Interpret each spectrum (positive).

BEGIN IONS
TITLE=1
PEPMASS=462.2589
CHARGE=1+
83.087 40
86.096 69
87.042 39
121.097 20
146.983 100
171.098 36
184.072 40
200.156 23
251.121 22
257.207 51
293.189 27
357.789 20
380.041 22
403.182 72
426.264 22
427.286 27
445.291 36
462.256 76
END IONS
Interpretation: Assigned ions: 403.182 C17H33NaO7P+, 146.983 C2H5NaO4P+. Ion formula probably C20H42NNaO7P+.

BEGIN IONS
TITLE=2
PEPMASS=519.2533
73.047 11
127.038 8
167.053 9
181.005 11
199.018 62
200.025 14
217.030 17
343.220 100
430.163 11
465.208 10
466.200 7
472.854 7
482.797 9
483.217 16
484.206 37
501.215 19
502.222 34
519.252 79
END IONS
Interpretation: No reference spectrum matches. No formula scored well. Mass differences fit C6H8O6 to 343.220.

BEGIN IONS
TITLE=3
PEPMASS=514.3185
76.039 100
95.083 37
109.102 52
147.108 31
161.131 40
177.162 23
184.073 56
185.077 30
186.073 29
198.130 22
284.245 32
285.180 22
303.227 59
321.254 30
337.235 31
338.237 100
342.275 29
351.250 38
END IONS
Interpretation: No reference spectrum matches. No formula scored well. By mass alone: 109.102 C8H13+, 76.039 C2H6NO2+.

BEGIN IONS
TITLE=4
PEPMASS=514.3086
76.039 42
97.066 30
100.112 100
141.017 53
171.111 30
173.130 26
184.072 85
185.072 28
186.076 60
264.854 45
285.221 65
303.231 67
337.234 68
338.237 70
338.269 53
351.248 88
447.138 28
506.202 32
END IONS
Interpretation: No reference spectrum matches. No formula scored well. By mass alone: 100.112 C6H14N+, 76.039 C2H6NO2+.

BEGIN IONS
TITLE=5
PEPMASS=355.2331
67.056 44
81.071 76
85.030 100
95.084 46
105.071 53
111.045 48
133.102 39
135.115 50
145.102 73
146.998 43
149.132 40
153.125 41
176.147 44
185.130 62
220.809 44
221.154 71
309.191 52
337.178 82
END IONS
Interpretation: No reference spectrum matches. No formula scored well. Mass differences fit C2H6O to 309.191. By mass alone: 149.132 C11H17+, 145.102 C11H13+, 105.071 C8H9+.

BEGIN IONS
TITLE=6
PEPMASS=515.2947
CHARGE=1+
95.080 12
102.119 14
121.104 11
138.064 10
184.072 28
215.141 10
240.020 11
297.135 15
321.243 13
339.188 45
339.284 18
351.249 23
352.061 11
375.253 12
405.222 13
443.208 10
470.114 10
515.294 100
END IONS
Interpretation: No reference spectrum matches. No formula scored well.

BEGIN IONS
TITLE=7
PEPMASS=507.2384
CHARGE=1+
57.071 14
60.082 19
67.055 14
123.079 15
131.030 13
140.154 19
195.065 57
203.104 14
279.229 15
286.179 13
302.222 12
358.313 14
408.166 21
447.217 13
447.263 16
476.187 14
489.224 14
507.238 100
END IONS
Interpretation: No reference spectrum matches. No formula scored well. Mass differences fit C2H4O2 to 447.217. By mass alone: 67.055 C5H7+, 60.082 C3H10N+, 57.071 C4H9+.

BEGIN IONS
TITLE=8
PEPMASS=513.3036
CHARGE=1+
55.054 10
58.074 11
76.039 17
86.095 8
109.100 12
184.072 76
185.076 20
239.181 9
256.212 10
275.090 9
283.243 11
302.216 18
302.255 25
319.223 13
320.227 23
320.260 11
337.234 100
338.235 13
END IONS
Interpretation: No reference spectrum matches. No formula scored well. By mass alone: 76.039 C2H6NO2+, 55.054 C4H7+.

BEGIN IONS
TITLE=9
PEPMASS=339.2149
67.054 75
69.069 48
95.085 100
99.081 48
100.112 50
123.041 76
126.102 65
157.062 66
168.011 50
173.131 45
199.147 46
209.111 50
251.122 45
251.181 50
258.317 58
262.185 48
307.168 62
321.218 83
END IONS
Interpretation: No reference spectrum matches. No formula scored well. By mass alone: 100.112 C6H14N+, 99.081 C6H11O+, 95.085 C7H11+, 69.069 C5H9+, 67.054 C5H7+.

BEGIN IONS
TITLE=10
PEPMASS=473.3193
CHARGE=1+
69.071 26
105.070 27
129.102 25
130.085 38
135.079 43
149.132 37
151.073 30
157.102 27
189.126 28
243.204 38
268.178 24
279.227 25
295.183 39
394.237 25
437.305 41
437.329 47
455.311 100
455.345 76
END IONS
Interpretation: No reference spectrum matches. No formula scored well. By mass alone: 157.102 C12H13+, 105.070 C8H9+, 69.071 C5H9+.

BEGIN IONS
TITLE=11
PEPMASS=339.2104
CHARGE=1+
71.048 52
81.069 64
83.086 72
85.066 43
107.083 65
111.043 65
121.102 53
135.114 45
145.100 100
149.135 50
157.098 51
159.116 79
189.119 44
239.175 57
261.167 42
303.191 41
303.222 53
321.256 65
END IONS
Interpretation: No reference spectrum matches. Tentative formulas, best first: C18H31N2O2S+ (score 0.15, explains 61%). By mass alone: 159.116 C12H15+, 85.066 C5H9O+, 83.086 C6H11+.

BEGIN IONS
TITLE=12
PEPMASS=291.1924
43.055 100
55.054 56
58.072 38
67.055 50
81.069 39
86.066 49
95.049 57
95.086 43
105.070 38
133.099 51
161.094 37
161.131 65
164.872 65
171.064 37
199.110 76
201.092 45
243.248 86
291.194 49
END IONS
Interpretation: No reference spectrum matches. No formula scored well. By mass alone: 95.086 C7H11+, 81.069 C6H9+, 67.055 C5H7+, 55.054 C4H7+, 43.055 C3H7+.

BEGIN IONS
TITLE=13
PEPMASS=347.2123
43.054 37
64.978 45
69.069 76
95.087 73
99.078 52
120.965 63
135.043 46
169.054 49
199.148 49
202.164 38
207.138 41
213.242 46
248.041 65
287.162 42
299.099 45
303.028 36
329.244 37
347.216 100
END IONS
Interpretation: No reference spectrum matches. No formula scored well. By mass alone: 69.069 C5H9+, 43.054 C3H7+.

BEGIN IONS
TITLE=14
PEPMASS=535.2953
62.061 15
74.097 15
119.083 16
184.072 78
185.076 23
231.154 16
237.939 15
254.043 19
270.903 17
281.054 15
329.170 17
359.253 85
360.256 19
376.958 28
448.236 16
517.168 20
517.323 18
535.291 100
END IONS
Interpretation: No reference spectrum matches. No formula scored well. By mass alone: 74.097 C4H12N+, 62.061 C2H8NO+.

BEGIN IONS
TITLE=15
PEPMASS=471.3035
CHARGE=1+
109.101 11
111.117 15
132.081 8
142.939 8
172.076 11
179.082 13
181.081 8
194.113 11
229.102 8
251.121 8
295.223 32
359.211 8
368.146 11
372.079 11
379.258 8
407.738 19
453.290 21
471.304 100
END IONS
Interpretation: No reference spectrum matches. No formula scored well. Mass differences fit H2O to 453.290. By mass alone: 132.081 C9H10N+, 111.117 C8H15+, 109.101 C8H13+.

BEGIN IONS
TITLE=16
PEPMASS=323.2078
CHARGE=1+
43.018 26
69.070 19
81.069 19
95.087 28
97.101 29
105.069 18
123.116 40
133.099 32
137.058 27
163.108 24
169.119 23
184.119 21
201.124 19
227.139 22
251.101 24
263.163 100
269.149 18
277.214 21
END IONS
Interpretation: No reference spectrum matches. No formula scored well. By mass alone: 97.101 C7H13+, 81.069 C6H9+, 69.070 C5H9+, 43.018 C2H3O+.

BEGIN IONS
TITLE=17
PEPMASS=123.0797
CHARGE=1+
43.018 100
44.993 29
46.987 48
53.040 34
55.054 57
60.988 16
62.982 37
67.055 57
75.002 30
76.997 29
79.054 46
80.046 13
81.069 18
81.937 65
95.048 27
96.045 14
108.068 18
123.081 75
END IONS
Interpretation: Fragments: 67.055 C5H7+, 55.054 C4H7+, 43.018 C2H3O+. Likely formula C8H10O ([M+H]+, ion C8H11O+).

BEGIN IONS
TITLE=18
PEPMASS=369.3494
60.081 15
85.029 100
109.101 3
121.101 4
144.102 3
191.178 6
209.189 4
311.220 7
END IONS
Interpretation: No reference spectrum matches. Tentative formulas, best first: C22H45N2O2+ (score 0.33, explains 88%). By mass alone: 85.029 C4H5O2+, 60.081 C3H10N+. Commonly read as 85.029 (the acylcarnitine marker), though other structures fit.

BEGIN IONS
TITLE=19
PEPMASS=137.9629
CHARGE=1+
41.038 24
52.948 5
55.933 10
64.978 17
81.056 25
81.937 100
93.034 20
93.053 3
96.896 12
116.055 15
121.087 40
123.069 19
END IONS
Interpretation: Likely inorganic or metal-containing ion. A better scan would help confirm this.

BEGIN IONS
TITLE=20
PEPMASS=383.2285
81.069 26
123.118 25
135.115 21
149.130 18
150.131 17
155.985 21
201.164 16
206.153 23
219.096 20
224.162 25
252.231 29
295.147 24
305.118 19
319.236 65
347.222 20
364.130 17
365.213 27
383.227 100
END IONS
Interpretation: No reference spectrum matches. No formula scored well. By mass alone: 81.069 C6H9+.

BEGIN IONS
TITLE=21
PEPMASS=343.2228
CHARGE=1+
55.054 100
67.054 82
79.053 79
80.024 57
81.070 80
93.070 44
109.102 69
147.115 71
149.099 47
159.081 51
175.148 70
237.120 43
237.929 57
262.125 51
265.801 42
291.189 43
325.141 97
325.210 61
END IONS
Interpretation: Fragment formulas: 67.054 C5H7+, 55.054 C4H7+. Ion formula probably C17H31N2O5+.

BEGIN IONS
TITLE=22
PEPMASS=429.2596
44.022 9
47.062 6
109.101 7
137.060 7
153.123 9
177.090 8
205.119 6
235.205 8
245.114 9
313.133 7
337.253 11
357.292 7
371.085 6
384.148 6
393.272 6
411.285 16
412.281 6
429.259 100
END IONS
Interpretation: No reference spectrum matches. No formula scored well. By mass alone: 109.101 C8H13+.

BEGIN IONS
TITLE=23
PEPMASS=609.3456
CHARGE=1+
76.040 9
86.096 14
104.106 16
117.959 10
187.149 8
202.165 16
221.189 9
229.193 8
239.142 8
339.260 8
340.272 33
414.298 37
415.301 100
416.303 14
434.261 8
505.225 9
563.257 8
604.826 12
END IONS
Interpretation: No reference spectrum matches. No formula scored well. By mass alone: 86.096 C5H12N+, 76.040 C2H6NO2+.

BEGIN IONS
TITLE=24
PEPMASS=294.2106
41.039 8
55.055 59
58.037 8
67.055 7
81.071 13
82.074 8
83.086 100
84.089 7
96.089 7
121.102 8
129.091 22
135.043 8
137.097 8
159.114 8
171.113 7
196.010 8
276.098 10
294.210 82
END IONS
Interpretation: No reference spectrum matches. Tentative formulas, best first: C14H32NO3S+ (score 0.09, explains 57%). By mass alone: 83.086 C6H11+, 81.071 C6H9+, 67.055 C5H7+, 55.055 C4H7+, 41.039 C3H5+.

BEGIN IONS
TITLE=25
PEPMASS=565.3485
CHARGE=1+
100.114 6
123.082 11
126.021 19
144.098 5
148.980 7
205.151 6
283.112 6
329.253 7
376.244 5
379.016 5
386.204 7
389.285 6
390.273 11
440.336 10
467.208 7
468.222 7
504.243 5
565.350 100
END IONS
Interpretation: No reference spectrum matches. No formula scored well.

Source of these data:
Organism or sample type: Homo sapiens
Acquired on: 6545 Q-TOF LC/MS
Title: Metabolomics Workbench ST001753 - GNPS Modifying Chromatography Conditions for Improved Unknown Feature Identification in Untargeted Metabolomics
